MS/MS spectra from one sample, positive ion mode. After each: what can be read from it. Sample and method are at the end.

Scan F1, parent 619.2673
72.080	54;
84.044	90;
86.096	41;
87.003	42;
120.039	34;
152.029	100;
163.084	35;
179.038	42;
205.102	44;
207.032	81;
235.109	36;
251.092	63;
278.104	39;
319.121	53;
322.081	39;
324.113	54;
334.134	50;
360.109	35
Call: By mass alone: 86.096 C5H12N+, 72.080 C4H10N+. Commonly read as 86.096 (leucine or isoleucine immonium), though other structures fit. No formula scored well. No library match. RT 1.3 min.

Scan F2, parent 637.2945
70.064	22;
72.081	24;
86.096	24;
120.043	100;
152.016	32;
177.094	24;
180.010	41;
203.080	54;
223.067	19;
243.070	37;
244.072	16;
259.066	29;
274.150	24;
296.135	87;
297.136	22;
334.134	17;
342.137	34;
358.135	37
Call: By mass alone: 86.096 C5H12N+, 72.081 C4H10N+, 70.064 C4H8N+. Commonly read as 86.096 (leucine or isoleucine immonium), 70.064 (proline immonium), though other structures fit. No formula scored well. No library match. RT 1.6 min.

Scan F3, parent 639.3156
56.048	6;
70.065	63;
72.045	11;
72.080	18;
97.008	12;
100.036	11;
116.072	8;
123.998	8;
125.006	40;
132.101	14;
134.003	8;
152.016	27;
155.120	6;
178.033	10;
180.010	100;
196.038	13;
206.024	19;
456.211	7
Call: By mass alone: 72.080 C4H10N+, 72.045 C3H6NO+, 70.065 C4H8N+. Commonly read as 70.065 (proline immonium), though other structures fit. No formula scored well. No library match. RT 1.6 min.

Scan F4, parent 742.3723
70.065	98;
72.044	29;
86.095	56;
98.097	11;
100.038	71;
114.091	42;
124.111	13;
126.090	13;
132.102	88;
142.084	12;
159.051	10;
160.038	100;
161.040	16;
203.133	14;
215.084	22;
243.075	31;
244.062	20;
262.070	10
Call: By mass alone: 86.095 C5H12N+, 72.044 C3H6NO+, 70.065 C4H8N+. Commonly read as 86.095 (leucine or isoleucine immonium), 70.065 (proline immonium), though other structures fit. No formula scored well. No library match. RT 1.8 min.

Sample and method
Sample origin: Antarctic bacteria
MS platform: Agilent QTOF
Treatment: lipopolysaccharide (LPS)
Medium: IMA
Project: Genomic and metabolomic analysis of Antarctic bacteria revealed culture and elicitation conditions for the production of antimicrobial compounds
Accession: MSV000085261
